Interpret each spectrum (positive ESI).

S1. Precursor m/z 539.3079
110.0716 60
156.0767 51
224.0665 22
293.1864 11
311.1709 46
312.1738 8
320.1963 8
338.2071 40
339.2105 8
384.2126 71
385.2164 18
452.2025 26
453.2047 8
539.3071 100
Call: Fragments with one fitting formula: 156.0767 C6H10N3O2+, 110.0716 C5H8N3+. Commonly read as 110.0716 (histidine immonium), though other structures fit. Tentative formulas, best first: C26H43N4O8+, score 0.26. RT 3.0 min.

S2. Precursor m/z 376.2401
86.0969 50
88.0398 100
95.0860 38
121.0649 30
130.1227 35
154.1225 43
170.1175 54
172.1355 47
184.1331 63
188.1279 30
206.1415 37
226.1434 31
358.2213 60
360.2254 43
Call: Fragments with one fitting formula: 130.1227 C7H16NO+, 121.0649 C8H9O+, 95.0860 C7H11+, 88.0398 C3H6NO2+, 86.0969 C5H12N+. Commonly read as 86.0969 (leucine or isoleucine immonium), though other structures fit. RT 3.1 min.

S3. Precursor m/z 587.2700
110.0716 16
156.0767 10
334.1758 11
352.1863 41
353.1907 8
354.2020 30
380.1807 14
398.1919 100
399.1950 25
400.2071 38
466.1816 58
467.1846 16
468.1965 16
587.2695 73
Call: Fragments with one fitting formula: 156.0767 C6H10N3O2+, 110.0716 C5H8N3+. Commonly read as 110.0716 (histidine immonium), though other structures fit. RT 3.1 min.

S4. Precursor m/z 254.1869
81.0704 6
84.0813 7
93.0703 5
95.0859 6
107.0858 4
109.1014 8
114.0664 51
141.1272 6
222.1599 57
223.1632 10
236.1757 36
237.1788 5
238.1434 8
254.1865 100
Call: Tentative composition C13H24N3O2+. The call may need more than this one scan. Estimated probability 0.57. RT 3.1 min.
Assigned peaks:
m/z 81.0704 C6H9+
m/z 84.0813 C5H10N+
m/z 93.0703 C7H9+
m/z 95.0859 C7H11+
m/z 107.0858 C8H11+
m/z 109.1014 C8H13+
m/z 114.0664 C4H8N3O+
m/z 141.1272 C9H17O+
m/z 222.1599 C12H20N3O+ (loss of CH4O)
m/z 236.1757 C13H22N3O+ (loss of H2O)
m/z 254.1865 C13H24N3O2+ precursor

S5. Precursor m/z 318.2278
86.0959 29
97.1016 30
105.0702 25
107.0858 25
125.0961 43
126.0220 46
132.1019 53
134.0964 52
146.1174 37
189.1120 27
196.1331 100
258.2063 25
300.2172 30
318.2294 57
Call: Neutral losses: H2O to 300.2172, C2H4O2 to 258.2063. Tentative formulas, best first: C16H32NO5+, score 0.86. The first would be C16H31NO5 as [M+H]+. Under C16H32NO5+: assigned ions: 300.2172 C16H30NO4+, 258.2063 C14H28NO3+, 189.1120 C9H17O4+, 146.1174 C7H16NO2+, 134.0964 C9H12N+, 132.1019 C6H14NO2+, 107.0858 C8H11+, 105.0702 C8H9+, 97.1016 C7H13+, 86.0959 C5H12N+. RT 3.1 min.

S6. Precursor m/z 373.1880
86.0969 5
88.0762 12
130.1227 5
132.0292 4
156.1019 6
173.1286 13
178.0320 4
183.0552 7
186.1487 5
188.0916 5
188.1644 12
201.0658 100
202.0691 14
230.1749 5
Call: Fragments with one fitting formula: 173.1286 C8H17N2O2+, 156.1019 C8H14NO2+, 88.0762 C4H10NO+. RT 3.1 min.

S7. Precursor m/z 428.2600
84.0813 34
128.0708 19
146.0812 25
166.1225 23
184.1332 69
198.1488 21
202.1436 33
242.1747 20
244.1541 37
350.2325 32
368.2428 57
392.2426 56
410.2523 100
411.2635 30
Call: Fragments with one fitting formula: 146.0812 C6H12NO3+, 128.0708 C6H10NO2+, 84.0813 C5H10N+. Commonly read as 84.0813 (lysine or pipecolate immonium), though other structures fit. Tentative formulas, best first: C20H39NNaO7+, score 0.32. RT 3.1 min.

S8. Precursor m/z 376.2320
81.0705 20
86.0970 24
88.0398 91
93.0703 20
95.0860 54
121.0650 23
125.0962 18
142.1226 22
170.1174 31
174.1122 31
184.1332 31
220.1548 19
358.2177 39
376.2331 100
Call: Fragments with one fitting formula: 142.1226 C8H16NO+, 121.0650 C8H9O+, 95.0860 C7H11+, 93.0703 C7H9+, 88.0398 C3H6NO2+, 86.0970 C5H12N+, 81.0705 C6H9+. Commonly read as 86.0970 (leucine or isoleucine immonium), though other structures fit. RT 3.1 min.

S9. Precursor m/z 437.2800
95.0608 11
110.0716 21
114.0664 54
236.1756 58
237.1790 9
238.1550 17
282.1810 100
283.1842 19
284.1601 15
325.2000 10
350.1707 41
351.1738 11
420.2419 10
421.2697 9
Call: Fragments with one fitting formula: 114.0664 C4H8N3O+, 110.0716 C5H8N3+, 95.0608 C5H7N2+. Commonly read as 110.0716 (histidine immonium), though other structures fit. RT 3.1 min.

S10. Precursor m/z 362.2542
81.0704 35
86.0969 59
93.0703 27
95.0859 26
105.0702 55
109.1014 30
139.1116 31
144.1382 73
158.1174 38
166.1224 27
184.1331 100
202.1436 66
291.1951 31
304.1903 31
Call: Tentative composition C18H36NO6+. This ion alone may not settle the call. Estimated probability 0.67. RT 3.1 min.
Assigned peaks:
m/z 81.0704 C6H9+
m/z 86.0969 C5H12N+
m/z 93.0703 C7H9+
m/z 95.0859 C7H11+
m/z 105.0702 C8H9+
m/z 109.1014 C8H13+
m/z 139.1116 C9H15O+
m/z 144.1382 C8H18NO+
m/z 158.1174 C8H16NO2+
m/z 166.1224 C10H16NO+
m/z 184.1331 C10H18NO2+
m/z 202.1436 C10H20NO3+
m/z 291.1951 C18H27O3+ (loss of H9NO3)

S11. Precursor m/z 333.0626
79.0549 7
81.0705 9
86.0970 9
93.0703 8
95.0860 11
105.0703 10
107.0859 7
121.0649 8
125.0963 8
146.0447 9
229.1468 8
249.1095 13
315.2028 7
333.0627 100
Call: Ion formula C12H14N4NaO4S+; adduct and structure open. Class: Benzene and substituted derivatives. This ion alone may not settle the call. Estimated probability 0.98. RT 3.1 min.
Assigned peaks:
m/z 79.0549 C6H7+
m/z 81.0705 C6H9+
m/z 93.0703 C7H9+
m/z 95.0860 C7H11+
m/z 105.0703 C8H9+
m/z 107.0859 C8H11+
m/z 121.0649 C8H9O+
m/z 146.0447 C5H8NO4+
m/z 333.0627 C12H14N4NaO4S+ precursor

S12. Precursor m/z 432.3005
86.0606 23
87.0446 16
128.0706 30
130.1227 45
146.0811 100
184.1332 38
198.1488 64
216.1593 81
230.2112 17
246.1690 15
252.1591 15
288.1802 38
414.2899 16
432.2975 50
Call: Neutral losses: H2O to 414.2899. Fragments with one fitting formula: 146.0811 C6H12NO3+, 130.1227 C7H16NO+, 128.0706 C6H10NO2+, 87.0446 C4H7O2+, 86.0606 C4H8NO+. RT 3.1 min.

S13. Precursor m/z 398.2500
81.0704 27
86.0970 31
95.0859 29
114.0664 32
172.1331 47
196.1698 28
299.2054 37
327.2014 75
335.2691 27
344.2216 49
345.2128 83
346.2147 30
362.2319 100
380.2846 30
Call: Fragments with one fitting formula: 114.0664 C4H8N3O+, 95.0859 C7H11+, 86.0970 C5H12N+, 81.0704 C6H9+. Commonly read as 86.0970 (leucine or isoleucine immonium), though other structures fit. RT 3.1 min.

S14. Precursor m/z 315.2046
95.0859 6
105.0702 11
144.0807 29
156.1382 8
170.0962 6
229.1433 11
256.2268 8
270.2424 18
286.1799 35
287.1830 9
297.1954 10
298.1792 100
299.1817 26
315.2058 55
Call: Neutral losses: NH3 to 298.1792, H2O to 297.1954. Fragments with one fitting formula: 170.0962 C12H12N+, 156.1382 C9H18NO+, 105.0702 C8H9+, 95.0859 C7H11+. RT 3.1 min.

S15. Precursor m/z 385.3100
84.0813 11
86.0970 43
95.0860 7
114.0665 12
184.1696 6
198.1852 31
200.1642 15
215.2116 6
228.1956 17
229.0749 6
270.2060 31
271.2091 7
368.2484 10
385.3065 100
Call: Fragments with one fitting formula: 114.0665 C4H8N3O+, 95.0860 C7H11+, 86.0970 C5H12N+, 84.0813 C5H10N+. Commonly read as 86.0970 (leucine or isoleucine immonium), 84.0813 (lysine or pipecolate immonium), though other structures fit. RT 3.1 min.

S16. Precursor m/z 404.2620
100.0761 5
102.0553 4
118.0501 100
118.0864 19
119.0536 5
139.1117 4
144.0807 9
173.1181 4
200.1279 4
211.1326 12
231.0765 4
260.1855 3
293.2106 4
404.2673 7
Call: Fragments with one fitting formula: 144.0807 C10H10N+, 118.0864 C5H12NO2+, 118.0501 C4H8NO3+, 100.0761 C5H10NO+. Tentative formulas, best first: C18H39NNaO7+, score 0.19. RT 3.1 min.

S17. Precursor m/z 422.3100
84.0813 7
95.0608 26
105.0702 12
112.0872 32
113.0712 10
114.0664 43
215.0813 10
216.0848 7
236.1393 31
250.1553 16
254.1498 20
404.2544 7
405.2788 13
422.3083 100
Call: Fragments with one fitting formula: 114.0664 C4H8N3O+, 113.0712 C5H9N2O+, 112.0872 C5H10N3+, 105.0702 C8H9+, 95.0608 C5H7N2+, 84.0813 C5H10N+. Commonly read as 84.0813 (lysine or pipecolate immonium), though other structures fit. RT 3.1 min.

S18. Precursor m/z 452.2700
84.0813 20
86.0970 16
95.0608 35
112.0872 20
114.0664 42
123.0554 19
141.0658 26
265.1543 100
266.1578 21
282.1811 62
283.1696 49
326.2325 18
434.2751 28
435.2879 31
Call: Fragments with one fitting formula: 141.0658 C6H9N2O2+, 123.0554 C6H7N2O+, 114.0664 C4H8N3O+, 112.0872 C5H10N3+, 95.0608 C5H7N2+, 86.0970 C5H12N+, 84.0813 C5H10N+. Commonly read as 86.0970 (leucine or isoleucine immonium), 84.0813 (lysine or pipecolate immonium), though other structures fit. RT 3.2 min.

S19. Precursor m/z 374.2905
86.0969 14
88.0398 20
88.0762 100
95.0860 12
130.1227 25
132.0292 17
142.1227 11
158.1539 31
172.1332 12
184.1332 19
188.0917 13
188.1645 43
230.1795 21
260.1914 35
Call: Tentative composition C20H40NO5+. Estimated probability 0.68. RT 3.2 min.
Assigned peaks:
m/z 86.0969 C5H12N+
m/z 88.0398 C3H6NO2+
m/z 88.0762 C4H10NO+
m/z 95.0860 C7H11+
m/z 130.1227 C7H16NO+
m/z 132.0292 C4H6NO4+
m/z 142.1227 C8H16NO+
m/z 158.1539 C9H20NO+
m/z 172.1332 C9H18NO2+
m/z 184.1332 C10H18NO2+
m/z 188.0917 C8H14NO4+
m/z 188.1645 C10H22NO2+

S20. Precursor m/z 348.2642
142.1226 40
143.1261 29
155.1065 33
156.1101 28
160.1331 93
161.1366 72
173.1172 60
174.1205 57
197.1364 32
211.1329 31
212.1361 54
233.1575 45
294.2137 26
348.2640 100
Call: Fragments with one fitting formula: 142.1226 C8H16NO+. RT 3.2 min.

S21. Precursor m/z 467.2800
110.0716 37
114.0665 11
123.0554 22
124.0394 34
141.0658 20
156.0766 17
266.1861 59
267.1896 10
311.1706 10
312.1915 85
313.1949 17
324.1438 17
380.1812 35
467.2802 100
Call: Fragments with one fitting formula: 156.0766 C6H10N3O2+, 141.0658 C6H9N2O2+, 124.0394 C6H6NO2+, 123.0554 C6H7N2O+, 114.0665 C4H8N3O+, 110.0716 C5H8N3+. Commonly read as 110.0716 (histidine immonium), though other structures fit. RT 3.2 min.

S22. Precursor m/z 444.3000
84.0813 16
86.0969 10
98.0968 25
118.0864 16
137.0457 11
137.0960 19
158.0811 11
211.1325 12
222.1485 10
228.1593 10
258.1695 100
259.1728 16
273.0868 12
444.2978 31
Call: Fragments with one fitting formula: 137.0960 C9H13O+, 118.0864 C5H12NO2+, 98.0968 C6H12N+, 86.0969 C5H12N+, 84.0813 C5H10N+. Commonly read as 84.0813 (lysine or pipecolate immonium), though other structures fit. RT 3.2 min.

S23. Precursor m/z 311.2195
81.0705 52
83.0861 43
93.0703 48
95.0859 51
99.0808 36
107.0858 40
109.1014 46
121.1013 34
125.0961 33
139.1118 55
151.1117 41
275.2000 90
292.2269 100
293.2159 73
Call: Neutral losses: 2 H2O to 275.2000. Fragments with one fitting formula: 109.1014 C8H13+, 107.0858 C8H11+, 99.0808 C6H11O+, 95.0859 C7H11+, 93.0703 C7H9+, 83.0861 C6H11+, 81.0705 C6H9+. RT 3.2 min.

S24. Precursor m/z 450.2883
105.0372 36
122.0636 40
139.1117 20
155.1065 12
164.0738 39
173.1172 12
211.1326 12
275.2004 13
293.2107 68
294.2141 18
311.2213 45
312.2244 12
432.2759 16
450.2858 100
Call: Tentative formulas, best first: C22H44NO6S+, score 0.54. The first would be C22H43NO6S as [M+H]+. Under C22H44NO6S+: main product ions: 311.2213 C18H31O4+, 211.1326 C12H19O3+, 173.1172 C9H17O3+, 164.0738 C6H14NO2S+, 155.1065 C9H15O2+, 139.1117 C9H15O+, 122.0636 C4H12NOS+, 105.0372 C4H9OS+. RT 3.2 min.

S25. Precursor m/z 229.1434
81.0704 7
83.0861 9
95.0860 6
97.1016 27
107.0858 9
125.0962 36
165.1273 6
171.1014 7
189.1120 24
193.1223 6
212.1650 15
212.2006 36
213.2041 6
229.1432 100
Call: Ion C12H21O4+, likely [M+H]+ of C12H20O4; structure open. This scan alone may not settle the call. Estimated probability 0.70. RT 3.2 min.
Ranked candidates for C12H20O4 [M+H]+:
1,5-dioxacyclotetradecane-6,14-dione, O=C1CCCCCCCC(=O)OCCCO1, p=0.23
2-methyl-1,4-dioxacyclotridecane-5,13-dione, CC1COC(=O)CCCCCCCC(=O)O1, p=0.11
not listed, p=0.66
Assigned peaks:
m/z 81.0704 C6H9+
m/z 83.0861 C6H11+
m/z 95.0860 C7H11+
m/z 97.1016 C7H13+
m/z 107.0858 C8H11+
m/z 165.1273 C11H17O+ (loss of CH2O2 + H2O)
m/z 171.1014 C9H15O3+ (loss of C3H6O)
m/z 189.1120 C9H17O4+ (loss of C3H4)
m/z 193.1223 C12H17O2+ (loss of 2 H2O)
m/z 229.1432 C12H21O4+ precursor

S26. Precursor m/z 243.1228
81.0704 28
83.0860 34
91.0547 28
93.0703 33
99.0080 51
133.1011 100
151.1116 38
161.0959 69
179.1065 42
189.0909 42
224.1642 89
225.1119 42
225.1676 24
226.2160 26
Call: Neutral losses: H2O to 225.1119, 3 H2O to 189.0909, CH2O2 + H2O to 179.1065, C6H10O5 to 81.0704. Fragments with one fitting formula: 99.0080 C4H3O3+, 93.0703 C7H9+, 91.0547 C7H7+, 83.0860 C6H11+, 81.0704 C6H9+. Commonly read as 91.0547 (benzyl or tropylium), though other structures fit. RT 3.2 min.

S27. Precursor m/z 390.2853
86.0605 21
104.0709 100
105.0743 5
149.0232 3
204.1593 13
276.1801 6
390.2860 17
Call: Tentative formulas, best first: C20H40NO6+, score 0.88. Under C20H40NO6+: peaks explained: 276.1801 C13H26NO5+, 204.1593 C10H22NO3+, 104.0709 C4H10NO2+, 86.0605 C4H8NO+. RT 3.2 min.

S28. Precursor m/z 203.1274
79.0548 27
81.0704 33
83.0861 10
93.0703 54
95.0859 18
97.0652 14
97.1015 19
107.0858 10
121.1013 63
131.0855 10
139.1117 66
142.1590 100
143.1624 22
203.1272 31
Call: Ion C10H19O4+, likely [M+H]+ of C10H18O4; structure open. Estimated probability 0.93. RT 3.2 min.
Ranked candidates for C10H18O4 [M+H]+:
Sebacic acid, O=C(O)CCCCCCCCC(=O)O, p=0.37
not listed, p=0.63
Assigned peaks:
m/z 79.0548 C6H7+
m/z 81.0704 C6H9+
m/z 83.0861 C6H11+
m/z 93.0703 C7H9+
m/z 95.0859 C7H11+
m/z 97.0652 C6H9O+
m/z 97.1015 C7H13+
m/z 107.0858 C8H11+ (loss of C2H8O4)
m/z 131.0855 C10H11+ (loss of H8O4)
m/z 139.1117 C9H15O+ (loss of CH2O2 + H2O)
m/z 203.1272 C10H19O4+ precursor

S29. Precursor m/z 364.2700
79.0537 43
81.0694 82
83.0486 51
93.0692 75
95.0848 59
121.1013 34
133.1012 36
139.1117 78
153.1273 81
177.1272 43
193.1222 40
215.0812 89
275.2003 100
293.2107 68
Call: Tentatively the lipid FA 18:1;O4 (C18H34O6, [M+NH4]+). Estimated probability 0.58. RT 3.2 min.
Assigned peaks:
m/z 79.0537 C6H7+
m/z 81.0694 C6H9+
m/z 83.0486 C5H7O+
m/z 93.0692 C7H9+
m/z 95.0848 C7H11+
m/z 139.1117 C9H15O+
m/z 153.1273 C10H17O+
m/z 177.1272 C12H17O+
m/z 193.1222 C12H17O2+
m/z 275.2003 C18H27O2+ (loss of H11NO4)
m/z 293.2107 C18H29O3+ (loss of H9NO3)

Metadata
Species named by the depositors: Homo sapiens
MS platform: Q Exactive
Preparation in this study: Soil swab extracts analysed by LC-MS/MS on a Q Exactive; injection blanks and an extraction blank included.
Setting: pine forest
Health: post rupture
Time: 14 days since placement
Treatment: corpse decomposition
Material: soil beneath corpse left hip
Title: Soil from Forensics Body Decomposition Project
Keywords: Corpse, Swab, Decomposition
MassIVE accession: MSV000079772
